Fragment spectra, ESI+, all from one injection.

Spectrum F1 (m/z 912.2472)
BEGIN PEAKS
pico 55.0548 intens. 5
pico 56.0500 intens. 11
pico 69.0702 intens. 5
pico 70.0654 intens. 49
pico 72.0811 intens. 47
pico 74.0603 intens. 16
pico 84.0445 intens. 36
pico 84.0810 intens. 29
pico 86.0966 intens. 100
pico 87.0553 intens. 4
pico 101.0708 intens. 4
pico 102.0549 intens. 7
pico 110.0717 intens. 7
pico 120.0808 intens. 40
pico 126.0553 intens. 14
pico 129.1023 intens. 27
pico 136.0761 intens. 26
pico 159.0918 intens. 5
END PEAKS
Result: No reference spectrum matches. No confident formula. Low-mass fragments fit 136.0761 C8H10NO+, 129.1023 C6H13N2O+, 126.0553 C6H8NO2+, 120.0808 C8H10N+, 102.0549 C4H8NO2+, 86.0966 C5H12N+, 84.0810 C5H10N+, 84.0445 C4H6NO+, 74.0603 C3H8NO+, 72.0811 C4H10N+, 70.0654 C4H8N+, 69.0702 C5H9+, 56.0500 C3H6N+. RT 298 s.

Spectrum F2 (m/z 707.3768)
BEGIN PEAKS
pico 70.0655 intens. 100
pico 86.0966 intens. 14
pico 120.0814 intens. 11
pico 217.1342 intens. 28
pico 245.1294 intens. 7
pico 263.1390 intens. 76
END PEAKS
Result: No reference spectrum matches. No confident formula. Low-mass fragments fit 120.0814 C8H10N+, 86.0966 C5H12N+, 70.0655 C4H8N+. RT 233 s.

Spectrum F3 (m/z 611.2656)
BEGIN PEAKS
pico 70.0655 intens. 13 C4H8N+
pico 72.0811 intens. 6 C4H10N+
pico 84.0446 intens. 6 C4H6NO+
pico 86.0967 intens. 58 C5H12N+
pico 126.0222 intens. 40 C2H8NO3S+
pico 208.0634 intens. 23 C7H14NO4S+
pico 227.1440 intens. 12 C16H19O+
pico 243.1750 intens. 9 C17H23O+
pico 253.1582 intens. 10
pico 307.9591 intens. 6
pico 310.2347 intens. 7
pico 317.2264 intens. 32
pico 335.2374 intens. 100
pico 458.8447 intens. 6
pico 460.2532 intens. 57
pico 478.2626 intens. 93
pico 496.2717 intens. 10
pico 514.2823 intens. 27 C26H44NO7S+ loss of H3NO3S
END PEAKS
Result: C26H47N2O10S2+; most likely C26H43NO10S2 as [M+NH4]+. No structure assigned. RT 232 s.
Chance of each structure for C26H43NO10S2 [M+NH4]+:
- CC(CCC(=O)NCCS(=O)(=O)O)C1CCC2C3C(=O)CC4CC(OS(=O)(=O)O)CCC4(C)C3CC(O)C12C (in silico): 11%
- CC(CCC(=O)NCCS(=O)(=O)O)C1CCC2C3C(O)CC4CC(=O)CCC4(C)C3CC(OS(=O)(=O)O)C12C (in silico): 3%
- none of these: 86%

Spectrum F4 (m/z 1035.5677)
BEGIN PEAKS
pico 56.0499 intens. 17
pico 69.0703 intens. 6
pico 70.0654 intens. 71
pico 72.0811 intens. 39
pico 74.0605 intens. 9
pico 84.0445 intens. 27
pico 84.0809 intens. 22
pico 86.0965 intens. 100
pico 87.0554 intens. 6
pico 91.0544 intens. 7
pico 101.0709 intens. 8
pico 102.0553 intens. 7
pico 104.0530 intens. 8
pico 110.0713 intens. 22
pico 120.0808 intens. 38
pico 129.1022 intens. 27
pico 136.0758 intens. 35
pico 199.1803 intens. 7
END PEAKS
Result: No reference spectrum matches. No confident formula. Low-mass fragments fit 136.0758 C8H10NO+, 129.1022 C6H13N2O+, 120.0808 C8H10N+, 110.0713 C5H8N3+, 102.0553 C4H8NO2+, 101.0709 C4H9N2O+, 91.0544 C7H7+, 87.0554 C3H7N2O+, 86.0965 C5H12N+, 84.0809 C5H10N+, 84.0445 C4H6NO+, 74.0605 C3H8NO+, 72.0811 C4H10N+, 70.0654 C4H8N+, 69.0703 C5H9+, 56.0499 C3H6N+. RT 274 s.

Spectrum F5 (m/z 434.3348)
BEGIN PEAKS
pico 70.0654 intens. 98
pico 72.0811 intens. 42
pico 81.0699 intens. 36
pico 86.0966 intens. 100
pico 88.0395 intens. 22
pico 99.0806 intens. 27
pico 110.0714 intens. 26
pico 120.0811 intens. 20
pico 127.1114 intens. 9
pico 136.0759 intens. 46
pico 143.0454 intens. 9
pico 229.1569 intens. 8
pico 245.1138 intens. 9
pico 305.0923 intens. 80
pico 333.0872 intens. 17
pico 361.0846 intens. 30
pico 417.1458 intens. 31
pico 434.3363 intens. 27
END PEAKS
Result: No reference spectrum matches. No confident formula. Low-mass fragments fit 143.0454 C5H7N2O3+, 136.0759 C8H10NO+, 120.0811 C8H10N+, 110.0714 C5H8N3+, 99.0806 C6H11O+, 88.0395 C3H6NO2+, 86.0966 C5H12N+, 81.0699 C6H9+, 72.0811 C4H10N+, 70.0654 C4H8N+. RT 192 s.

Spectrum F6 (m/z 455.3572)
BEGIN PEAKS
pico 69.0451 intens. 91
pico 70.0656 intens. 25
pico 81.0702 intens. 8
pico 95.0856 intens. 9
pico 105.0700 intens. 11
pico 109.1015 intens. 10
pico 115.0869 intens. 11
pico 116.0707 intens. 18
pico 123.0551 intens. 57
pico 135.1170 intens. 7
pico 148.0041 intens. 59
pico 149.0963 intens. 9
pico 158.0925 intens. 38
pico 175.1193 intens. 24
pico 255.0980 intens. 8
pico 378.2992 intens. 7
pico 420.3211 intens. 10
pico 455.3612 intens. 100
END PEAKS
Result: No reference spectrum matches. No confident formula. Precursor loses H2O + NH3 to 420.3211. Low-mass fragments fit 158.0925 C6H12N3O2+, 149.0963 C10H13O+, 135.1170 C10H15+, 116.0707 C5H10NO2+, 115.0869 C5H11N2O+, 109.1015 C8H13+, 105.0700 C8H9+, 95.0856 C7H11+, 81.0702 C6H9+, 70.0656 C4H8N+, 69.0451 C3H5N2+. RT 302 s.

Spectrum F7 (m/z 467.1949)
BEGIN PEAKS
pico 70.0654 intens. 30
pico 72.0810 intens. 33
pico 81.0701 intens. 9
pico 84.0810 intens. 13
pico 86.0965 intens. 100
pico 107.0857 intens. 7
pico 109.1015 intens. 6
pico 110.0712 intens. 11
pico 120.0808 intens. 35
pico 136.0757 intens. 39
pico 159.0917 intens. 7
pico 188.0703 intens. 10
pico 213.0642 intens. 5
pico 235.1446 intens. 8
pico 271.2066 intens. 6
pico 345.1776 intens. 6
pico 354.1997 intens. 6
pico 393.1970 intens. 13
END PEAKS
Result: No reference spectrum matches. No confident formula. Low-mass fragments fit 159.0917 C10H11N2+, 136.0757 C8H10NO+, 120.0808 C8H10N+, 110.0712 C5H8N3+, 109.1015 C8H13+, 107.0857 C8H11+, 86.0965 C5H12N+, 84.0810 C5H10N+, 81.0701 C6H9+, 72.0810 C4H10N+, 70.0654 C4H8N+. RT 184 s.

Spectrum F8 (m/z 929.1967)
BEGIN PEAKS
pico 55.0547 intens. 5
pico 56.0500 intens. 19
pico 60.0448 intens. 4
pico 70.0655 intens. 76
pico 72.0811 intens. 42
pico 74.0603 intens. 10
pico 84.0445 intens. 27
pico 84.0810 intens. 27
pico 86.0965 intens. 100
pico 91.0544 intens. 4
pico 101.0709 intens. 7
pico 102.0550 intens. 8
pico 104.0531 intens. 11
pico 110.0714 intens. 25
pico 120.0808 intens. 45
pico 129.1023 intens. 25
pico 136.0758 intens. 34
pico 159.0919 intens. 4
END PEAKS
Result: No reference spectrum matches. No confident formula. Low-mass fragments fit 136.0758 C8H10NO+, 129.1023 C6H13N2O+, 120.0808 C8H10N+, 110.0714 C5H8N3+, 102.0550 C4H8NO2+, 101.0709 C4H9N2O+, 86.0965 C5H12N+, 84.0810 C5H10N+, 84.0445 C4H6NO+, 74.0603 C3H8NO+, 72.0811 C4H10N+, 70.0655 C4H8N+, 56.0500 C3H6N+. RT 271 s.

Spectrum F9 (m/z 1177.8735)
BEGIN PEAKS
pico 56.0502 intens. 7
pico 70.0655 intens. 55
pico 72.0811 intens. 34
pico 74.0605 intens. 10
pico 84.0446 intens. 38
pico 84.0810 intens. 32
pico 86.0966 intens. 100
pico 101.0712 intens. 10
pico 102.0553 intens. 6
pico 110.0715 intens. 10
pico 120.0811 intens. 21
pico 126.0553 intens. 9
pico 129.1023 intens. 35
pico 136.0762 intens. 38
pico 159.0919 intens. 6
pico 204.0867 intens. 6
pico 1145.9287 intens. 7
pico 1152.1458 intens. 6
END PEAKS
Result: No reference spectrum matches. No confident formula. Low-mass fragments fit 159.0919 C10H11N2+, 136.0762 C8H10NO+, 129.1023 C6H13N2O+, 126.0553 C6H8NO2+, 120.0811 C8H10N+, 110.0715 C5H8N3+, 102.0553 C4H8NO2+, 101.0712 C4H9N2O+, 86.0966 C5H12N+, 84.0810 C5H10N+, 84.0446 C4H6NO+, 74.0605 C3H8NO+, 72.0811 C4H10N+, 70.0655 C4H8N+, 56.0502 C3H6N+. RT 287 s.

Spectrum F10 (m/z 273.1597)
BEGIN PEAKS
pico 56.9654 intens. 6
pico 81.0700 intens. 5 C6H9+
pico 93.0702 intens. 5 C7H9+
pico 95.0855 intens. 6 C7H11+
pico 120.0808 intens. 42 C8H10N+
pico 124.0758 intens. 10 C7H10NO+
pico 148.0759 intens. 100 C9H10NO+
pico 150.0911 intens. 10 C9H12NO+
pico 205.1058 intens. 6
pico 214.1128 intens. 7
pico 223.1163 intens. 24
pico 232.1224 intens. 15
pico 232.9283 intens. 13
pico 241.1274 intens. 17
pico 245.1657 intens. 15 C15H21N2O+ loss of CO
pico 250.1327 intens. 4
pico 250.9396 intens. 11
pico 273.1605 intens. 48 precursor
END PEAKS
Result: Tentative composition C16H21N2O2+. RT 237 s.

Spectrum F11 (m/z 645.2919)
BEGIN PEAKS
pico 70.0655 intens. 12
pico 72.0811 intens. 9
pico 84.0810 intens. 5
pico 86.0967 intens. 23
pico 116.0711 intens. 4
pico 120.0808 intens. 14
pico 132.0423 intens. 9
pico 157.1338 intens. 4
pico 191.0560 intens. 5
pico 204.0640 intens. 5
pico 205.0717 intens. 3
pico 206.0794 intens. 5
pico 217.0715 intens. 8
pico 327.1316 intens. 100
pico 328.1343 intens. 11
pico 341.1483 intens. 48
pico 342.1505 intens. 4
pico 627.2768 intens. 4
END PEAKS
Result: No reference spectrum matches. No confident formula. Low-mass fragments fit 120.0808 C8H10N+, 86.0967 C5H12N+, 72.0811 C4H10N+, 70.0655 C4H8N+. RT 232 s.

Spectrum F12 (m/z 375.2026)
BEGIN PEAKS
pico 85.0398 intens. 34 C3H5N2O+
pico 86.0965 intens. 12 C5H12N+
pico 130.0651 intens. 9 C9H8N+
pico 132.0808 intens. 100 C9H10N+
pico 133.0842 intens. 4
pico 159.0919 intens. 16 C10H11N2+
pico 169.0760 intens. 8 C11H9N2+
pico 170.0602 intens. 7 C11H8NO+
pico 171.0917 intens. 9 C11H11N2+
pico 187.0867 intens. 77 C11H11N2O+
pico 198.1026 intens. 7 C12H12N3+
pico 199.0866 intens. 15 C12H11N2O+
pico 216.1134 intens. 93 C12H14N3O+
pico 217.1168 intens. 6
pico 226.0973 intens. 4 C13H12N3O+
pico 244.1081 intens. 72 C13H14N3O2+
pico 245.1107 intens. 5
pico 275.0635 intens. 5
END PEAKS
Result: Tentatively CC(C)CC(NC(=O)C(Cc1c[nH]c2ccccc12)NC(=O)CN)C(=O)O or a related isomer (C19H26N4O4, [M+H]+). RT 189 s.
Chance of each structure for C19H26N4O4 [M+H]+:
- CC(C)CC(NC(=O)C(Cc1c[nH]c2ccccc12)NC(=O)CN)C(=O)O: 6%
- CCC(C)C(NC(=O)C(Cc1c[nH]c2ccccc12)NC(=O)CN)C(=O)O: 6%
- none of these: 88%

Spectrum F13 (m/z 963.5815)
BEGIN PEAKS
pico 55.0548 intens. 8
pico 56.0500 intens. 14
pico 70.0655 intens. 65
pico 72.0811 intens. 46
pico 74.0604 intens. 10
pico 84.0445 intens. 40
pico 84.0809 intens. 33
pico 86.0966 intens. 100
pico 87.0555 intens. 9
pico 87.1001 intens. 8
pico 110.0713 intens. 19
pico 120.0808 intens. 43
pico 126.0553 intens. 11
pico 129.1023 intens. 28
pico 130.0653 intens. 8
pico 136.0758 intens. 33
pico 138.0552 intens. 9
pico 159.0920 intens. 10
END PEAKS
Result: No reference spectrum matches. No confident formula. Low-mass fragments fit 159.0920 C10H11N2+, 138.0552 C7H8NO2+, 136.0758 C8H10NO+, 130.0653 C9H8N+, 129.1023 C6H13N2O+, 126.0553 C6H8NO2+, 120.0808 C8H10N+, 110.0713 C5H8N3+, 87.0555 C3H7N2O+, 86.0966 C5H12N+, 84.0809 C5H10N+, 84.0445 C4H6NO+, 74.0604 C3H8NO+, 72.0811 C4H10N+, 70.0655 C4H8N+, 56.0500 C3H6N+, 55.0548 C4H7+. RT 292 s.

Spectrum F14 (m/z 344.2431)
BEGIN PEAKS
pico 55.0548 intens. 20 C4H7+
pico 67.0546 intens. 61 C5H7+
pico 71.0858 intens. 9 C5H11+
pico 81.0700 intens. 21 C6H9+
pico 83.0856 intens. 17 C6H11+
pico 91.0544 intens. 19 C7H7+
pico 93.0698 intens. 34 C7H9+
pico 95.0855 intens. 41 C7H11+
pico 105.0698 intens. 9 C8H9+
pico 107.0856 intens. 16 C8H11+
pico 109.1013 intens. 100 C8H13+
pico 119.0854 intens. 35 C9H11+
pico 136.1117 intens. 38
pico 137.0961 intens. 8 C9H13O+
pico 155.1068 intens. 15 C9H15O2+
pico 173.1178 intens. 38 C9H17O3+
pico 290.2114 intens. 18 C18H28NO2+ loss of 3 H2O
pico 308.2232 intens. 16 C18H30NO3+ loss of 2 H2O
END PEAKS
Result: Composition C18H34NO5+; not identified further. A better scan would help confirm this. RT 273 s.

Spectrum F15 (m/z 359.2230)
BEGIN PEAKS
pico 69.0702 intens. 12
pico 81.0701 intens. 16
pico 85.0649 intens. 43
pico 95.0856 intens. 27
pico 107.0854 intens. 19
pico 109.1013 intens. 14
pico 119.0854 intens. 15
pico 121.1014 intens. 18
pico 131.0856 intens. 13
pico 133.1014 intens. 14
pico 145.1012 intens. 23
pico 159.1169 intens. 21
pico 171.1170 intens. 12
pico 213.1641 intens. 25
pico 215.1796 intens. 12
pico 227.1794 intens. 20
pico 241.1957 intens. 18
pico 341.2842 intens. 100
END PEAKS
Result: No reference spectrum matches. No confident formula. Low-mass fragments fit 171.1170 C13H15+, 159.1169 C12H15+, 145.1012 C11H13+, 133.1014 C10H13+, 131.0856 C10H11+, 121.1014 C9H13+, 119.0854 C9H11+, 109.1013 C8H13+, 107.0854 C8H11+, 95.0856 C7H11+, 85.0649 C5H9O+, 81.0701 C6H9+, 69.0702 C5H9+. RT 262 s.
